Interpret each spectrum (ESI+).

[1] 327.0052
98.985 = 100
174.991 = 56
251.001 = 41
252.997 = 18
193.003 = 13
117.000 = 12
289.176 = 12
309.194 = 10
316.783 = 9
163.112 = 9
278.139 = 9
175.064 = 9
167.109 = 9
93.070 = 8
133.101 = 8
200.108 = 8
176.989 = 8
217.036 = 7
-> Best ion formula, uncertain: C9H19Cl3O4P+. Eluted at 4.9 min.

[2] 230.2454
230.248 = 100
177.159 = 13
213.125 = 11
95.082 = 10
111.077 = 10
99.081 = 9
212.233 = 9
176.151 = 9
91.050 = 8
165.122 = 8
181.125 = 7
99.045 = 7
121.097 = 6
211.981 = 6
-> Best ion formula, uncertain: C14H32NO+. This scan alone may not settle the call. Eluted at 4.7 min.

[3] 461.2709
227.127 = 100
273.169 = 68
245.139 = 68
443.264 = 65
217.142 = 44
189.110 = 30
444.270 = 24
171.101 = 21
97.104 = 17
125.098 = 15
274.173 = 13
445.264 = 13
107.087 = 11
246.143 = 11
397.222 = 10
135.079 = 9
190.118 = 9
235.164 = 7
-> C23H41O9+; most likely C23H40O9 as [M+H]+. No structure assigned. Eluted at 5.1 min.
Peak formulas, by exact mass: 443.264 C23H39O8+ (loss of H2O); 397.222 C21H33O7+ (loss of C2H8O2); 273.169 C14H25O5+; 245.139 C12H21O5+; 227.127 C12H19O4+; 217.142 C11H21O4+; 189.110 C9H17O4+; 171.101 C9H15O3+; 135.079 C9H11O+; 125.098 C8H13O+; 107.087 C8H11+

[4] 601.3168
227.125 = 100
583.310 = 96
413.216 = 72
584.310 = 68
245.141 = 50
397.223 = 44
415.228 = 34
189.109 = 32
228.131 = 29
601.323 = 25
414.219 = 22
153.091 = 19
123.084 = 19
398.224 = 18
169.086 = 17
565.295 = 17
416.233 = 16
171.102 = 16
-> Neutral losses: H2O to 583.310, 2 H2O to 565.295. No formula scored well. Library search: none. Eluted at 5.1 min.

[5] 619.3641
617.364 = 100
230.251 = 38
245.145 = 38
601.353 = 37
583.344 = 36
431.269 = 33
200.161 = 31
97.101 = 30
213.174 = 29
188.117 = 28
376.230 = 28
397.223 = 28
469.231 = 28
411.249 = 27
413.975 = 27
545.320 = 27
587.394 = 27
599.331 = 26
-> Neutral losses: H2O to 601.353, 2 H2O to 583.344. Small ions: 97.101 C7H13+. No formula scored well. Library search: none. Eluted at 5.0 min.

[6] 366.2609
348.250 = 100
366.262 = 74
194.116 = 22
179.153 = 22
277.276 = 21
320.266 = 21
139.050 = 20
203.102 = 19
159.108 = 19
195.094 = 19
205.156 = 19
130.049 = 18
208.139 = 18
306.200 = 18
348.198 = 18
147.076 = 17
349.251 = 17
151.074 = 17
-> Best ion formula, uncertain: C21H36NO4+. This scan alone may not settle the call. Eluted at 5.0 min.

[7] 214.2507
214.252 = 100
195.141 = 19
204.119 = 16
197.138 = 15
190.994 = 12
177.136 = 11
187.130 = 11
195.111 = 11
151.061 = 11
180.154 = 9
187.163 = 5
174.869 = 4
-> Best ion formula, uncertain: C14H32N+. This scan alone may not settle the call. Eluted at 4.9 min.

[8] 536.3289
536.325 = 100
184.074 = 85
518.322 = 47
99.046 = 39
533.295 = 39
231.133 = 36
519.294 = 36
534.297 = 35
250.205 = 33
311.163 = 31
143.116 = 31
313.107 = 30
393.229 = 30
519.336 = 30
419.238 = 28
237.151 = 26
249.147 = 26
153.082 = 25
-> Neutral losses: H2O to 518.322. Small ions: 99.046 C5H7O2+. No formula scored well. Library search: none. Eluted at 4.7 min.

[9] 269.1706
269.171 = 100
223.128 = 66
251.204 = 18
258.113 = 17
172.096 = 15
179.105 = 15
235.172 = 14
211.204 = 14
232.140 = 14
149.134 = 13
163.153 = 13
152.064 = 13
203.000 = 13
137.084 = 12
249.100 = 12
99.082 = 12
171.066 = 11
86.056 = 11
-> Neutral losses: C2H6O to 223.128. Small ions: 149.134 C11H17+. No formula scored well. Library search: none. Eluted at 4.7 min.

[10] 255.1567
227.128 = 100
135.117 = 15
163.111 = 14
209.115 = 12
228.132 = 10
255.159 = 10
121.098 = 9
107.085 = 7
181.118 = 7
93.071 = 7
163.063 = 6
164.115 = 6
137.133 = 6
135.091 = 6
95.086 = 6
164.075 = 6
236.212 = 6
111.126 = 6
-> C14H23O4+; most likely C14H22O4 as [M+H]+. No structure assigned. This scan alone may not settle the call. Eluted at 4.9 min.
Peak formulas, by exact mass: 255.159 precursor; 227.128 C12H19O4+ (loss of C2H4); 209.115 C12H17O3+ (loss of C2H6O); 163.111 C11H15O+ (loss of C3H8O3); 137.133 C10H17+; 135.117 C10H15+; 107.085 C8H11+; 95.086 C7H11+; 93.071 C7H9+

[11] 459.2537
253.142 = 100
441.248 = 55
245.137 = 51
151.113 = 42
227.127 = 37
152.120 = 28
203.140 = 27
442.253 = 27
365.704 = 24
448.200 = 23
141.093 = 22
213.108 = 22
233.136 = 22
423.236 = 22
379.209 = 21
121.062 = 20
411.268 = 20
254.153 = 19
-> Neutral losses: 2 H2O to 423.236. No formula scored well. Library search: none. Eluted at 4.7 min.

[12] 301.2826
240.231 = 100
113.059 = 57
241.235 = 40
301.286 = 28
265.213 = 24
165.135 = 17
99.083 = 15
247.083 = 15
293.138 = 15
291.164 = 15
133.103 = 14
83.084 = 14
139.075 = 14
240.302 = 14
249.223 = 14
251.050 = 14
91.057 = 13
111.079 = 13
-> The ion is C17H37N2O2+. This scan alone may not settle the call. Eluted at 4.7 min.

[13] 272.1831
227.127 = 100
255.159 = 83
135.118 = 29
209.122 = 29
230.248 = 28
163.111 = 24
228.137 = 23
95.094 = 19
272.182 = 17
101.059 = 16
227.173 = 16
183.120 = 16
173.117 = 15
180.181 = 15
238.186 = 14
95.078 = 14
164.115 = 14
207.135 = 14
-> Best ion formula, uncertain: C14H26NO4+. This ion alone may not settle the call. Eluted at 4.9 min.

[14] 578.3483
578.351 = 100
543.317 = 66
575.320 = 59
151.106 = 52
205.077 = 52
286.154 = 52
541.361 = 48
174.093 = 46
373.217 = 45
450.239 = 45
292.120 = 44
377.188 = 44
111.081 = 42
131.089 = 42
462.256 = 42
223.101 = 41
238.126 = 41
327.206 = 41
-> Best ion formula, uncertain: C28H52NO11+. This scan alone may not settle the call. Eluted at 5.0 min.

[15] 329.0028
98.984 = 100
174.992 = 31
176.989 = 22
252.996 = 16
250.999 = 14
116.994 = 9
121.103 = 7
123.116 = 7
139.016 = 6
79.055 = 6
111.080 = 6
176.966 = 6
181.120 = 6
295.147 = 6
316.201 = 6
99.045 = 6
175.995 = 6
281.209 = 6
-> [M+K]+ of C10H14N2O4S2; best candidate, uncertain: sultiame, NS(=O)(=O)c1ccc(N2CCCCS2(=O)=O)cc1. Class: Benzene and substituted derivatives. Eluted at 4.9 min.
Peak formulas, by exact mass: 176.989 C6H6KN2S+; 176.966 C5H5O3S2+; 174.992 C6H4KN2O2+; 121.103 C9H13+; 111.080 C7H11O+; 99.045 C5H7O2+; 98.984 C2H4KO2+; 79.055 C6H7+
Possible structures for C10H14N2O4S2 [M+K]+ (probability): sultiame, NS(=O)(=O)c1ccc(N2CCCCS2(=O)=O)cc1 (58%); something else (42%)

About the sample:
Organism: Homo sapiens
Instrument: maXis
Study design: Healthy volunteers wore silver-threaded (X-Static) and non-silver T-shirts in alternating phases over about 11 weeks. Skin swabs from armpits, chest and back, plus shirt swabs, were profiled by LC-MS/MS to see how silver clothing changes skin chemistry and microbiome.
Sample metadata: material: skin swab, upper back; time: Week 3; method: reverse phase C18, positive ESI, Maxis Impact II; clinical group: healthy
Data set: Lululemon clothes study
Accession: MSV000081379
